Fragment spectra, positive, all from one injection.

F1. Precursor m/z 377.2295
323.1965 <100.0> C17H27N2O4+ loss of 3 H2O
86.0966 <65.0> C5H12N+
120.0809 <55.4> C8H10N+
164.1072 <43.3> C10H14NO+
200.1282 <33.8> C10H18NO3+
72.0811 <29.3> C4H10N+
217.1373 <23.4>
219.1499 <22.5>
166.1228 <21.5> C10H16NO+
324.1999 <20.8>
70.0655 <20.8> C4H8N+
172.1156 <11.4>
104.0529 <11.3>
257.1035 <11.2>
182.1178 <10.4> C10H16NO2+
185.1650 <10.1> C10H21N2O+
210.1126 <9.6>
341.2082 <8.9> C17H29N2O5+ loss of 2 H2O
218.1396 <8.5>
245.1859 <8.5> C12H25N2O3+
255.1703 <7.9> C13H23N2O3+
295.2008 <7.9> C16H27N2O3+ loss of CH6O4
Assignment: Best ion formula, uncertain: C17H33N2O7+. A better scan would help confirm this. (p = 0.73). Retention time: 157 s.

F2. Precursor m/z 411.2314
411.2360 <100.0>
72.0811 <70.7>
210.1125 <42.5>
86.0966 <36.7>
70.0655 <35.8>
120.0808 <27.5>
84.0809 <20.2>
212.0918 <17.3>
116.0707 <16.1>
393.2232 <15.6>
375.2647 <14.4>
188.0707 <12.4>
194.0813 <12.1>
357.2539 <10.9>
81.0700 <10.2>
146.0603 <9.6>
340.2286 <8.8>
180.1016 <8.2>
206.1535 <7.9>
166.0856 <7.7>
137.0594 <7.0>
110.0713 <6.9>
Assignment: Low-mass fragments fit 120.0808 C8H10N+, 116.0707 C5H10NO2+, 110.0713 C5H8N3+, 86.0966 C5H12N+, 84.0809 C5H10N+, 81.0700 C6H9+, 72.0811 C4H10N+, 70.0655 C4H8N+. Tentative formulas, best first: C21H35N2O4S+ (score 0.46, explains 83%); C17H35N2O9+ (score 0.16, explains 88%). Retention time: 157 s.

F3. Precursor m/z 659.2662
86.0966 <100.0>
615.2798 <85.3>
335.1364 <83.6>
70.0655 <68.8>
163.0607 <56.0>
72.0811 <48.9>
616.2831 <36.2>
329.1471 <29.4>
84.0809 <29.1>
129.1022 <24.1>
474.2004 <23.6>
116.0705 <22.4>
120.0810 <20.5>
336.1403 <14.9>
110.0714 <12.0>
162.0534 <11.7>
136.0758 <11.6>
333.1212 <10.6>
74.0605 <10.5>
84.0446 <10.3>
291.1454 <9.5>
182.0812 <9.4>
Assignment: Low-mass fragments fit 136.0758 C8H10NO+, 120.0810 C8H10N+, 116.0705 C5H10NO2+, 86.0966 C5H12N+, 84.0809 C5H10N+, 84.0446 C4H6NO+, 74.0605 C3H8NO+, 72.0811 C4H10N+, 70.0655 C4H8N+. Retention time: 158 s.

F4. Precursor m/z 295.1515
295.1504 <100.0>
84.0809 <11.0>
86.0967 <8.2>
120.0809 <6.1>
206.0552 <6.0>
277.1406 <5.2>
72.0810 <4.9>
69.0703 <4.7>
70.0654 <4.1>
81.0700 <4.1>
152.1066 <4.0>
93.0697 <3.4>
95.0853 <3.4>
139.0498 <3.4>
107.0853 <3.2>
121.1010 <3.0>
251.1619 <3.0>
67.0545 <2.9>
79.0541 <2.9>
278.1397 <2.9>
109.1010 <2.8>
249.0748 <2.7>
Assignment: Mass differences fit H2O to 277.1406, CO2 to 251.1619. Low-mass fragments fit 120.0809 C8H10N+, 109.1010 C8H13+, 107.0853 C8H11+, 95.0853 C7H11+, 93.0697 C7H9+, 86.0967 C5H12N+, 84.0809 C5H10N+, 81.0700 C6H9+, 79.0541 C6H7+, 72.0810 C4H10N+, 70.0654 C4H8N+, 69.0703 C5H9+, 67.0545 C5H7+. Retention time: 158 s.

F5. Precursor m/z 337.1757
164.0708 <100.0> C9H10NO2+
182.0814 <81.2> C9H12NO3+
165.0743 <10.1>
124.0758 <9.6> C7H10NO+
136.0757 <9.1> C8H10NO+
183.0848 <8.7>
Assignment: Likely formula C17H24N2O5 ([M+H]+, ion C17H25N2O5+). A better scan would help confirm this. (p = 0.80). Retention time: 159 s.

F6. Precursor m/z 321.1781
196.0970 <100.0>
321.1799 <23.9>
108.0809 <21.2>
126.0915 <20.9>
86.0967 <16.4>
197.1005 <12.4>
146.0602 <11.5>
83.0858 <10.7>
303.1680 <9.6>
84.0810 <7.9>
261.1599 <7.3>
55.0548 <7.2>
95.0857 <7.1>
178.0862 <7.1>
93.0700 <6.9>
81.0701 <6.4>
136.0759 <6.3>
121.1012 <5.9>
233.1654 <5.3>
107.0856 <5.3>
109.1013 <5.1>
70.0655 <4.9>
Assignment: Low-mass fragments fit 136.0759 C8H10NO+, 126.0915 C7H12NO+, 109.1013 C8H13+, 108.0809 C7H10N+, 107.0856 C8H11+, 95.0857 C7H11+, 93.0700 C7H9+, 86.0967 C5H12N+, 84.0810 C5H10N+, 83.0858 C6H11+, 81.0701 C6H9+, 55.0548 C4H7+. Tentative formulas, best first: C15H26N2NaO4+ (score 0.11, explains 95%). Retention time: 159 s.

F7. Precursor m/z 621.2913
86.0966 <100.0> C5H12N+
341.1498 <82.7> C19H21N2O4+
70.0655 <67.5> C4H8N+
72.0811 <47.0> C4H10N+
84.0810 <33.7> C5H10N+
120.0807 <29.1> C8H10N+
116.0707 <21.6> C5H10NO2+
129.1021 <20.6>
342.1534 <17.5>
136.0754 <14.1> C8H10NO+
480.2163 <13.0> C31H30NO4+
102.0552 <11.6> C4H8NO2+
110.0715 <11.5> C5H8N3+
359.1573 <10.9> C14H23N4O7+
84.0446 <10.5> C4H6NO+
481.2176 <10.5>
279.1700 <10.0> C15H23N2O3+
182.0815 <9.5> C9H12NO3+
201.1233 <8.6> C9H17N2O3+
74.0604 <8.5> C3H8NO+
166.0866 <7.9> C9H12NO2+
326.1246 <7.4> C15H20NO7+
Assignment: Best ion formula, uncertain: C33H41N4O8+. A better scan would help confirm this. (p = 0.63). Retention time: 159 s.

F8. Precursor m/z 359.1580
86.0966 <100.0> C5H12N+
359.1581 <81.4> precursor
199.1806 <40.2>
204.0634 <35.2> C9H11NNaO3+
227.1756 <14.0>
206.0426 <9.4> C8H9NNaO4+
87.0999 <7.2>
200.1842 <6.4>
245.1858 <5.3>
205.0669 <3.5>
84.0810 <3.3>
70.0655 <3.0>
Assignment: Likely formula C17H24N2O5 ([M+Na]+, ion C17H24N2NaO5+). (p = 0.78). Retention time: 160 s.

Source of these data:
Organism: Mus musculus
Acquired on: Q Exactive
Study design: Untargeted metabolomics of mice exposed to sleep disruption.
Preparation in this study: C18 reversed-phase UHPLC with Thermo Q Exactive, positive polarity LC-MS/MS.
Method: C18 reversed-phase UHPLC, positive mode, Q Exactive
Strain: C57BL/6N
Treatment: sleep disruption (group not specified)
Project: ONR MouseStudy
Tags: Sleep disruption
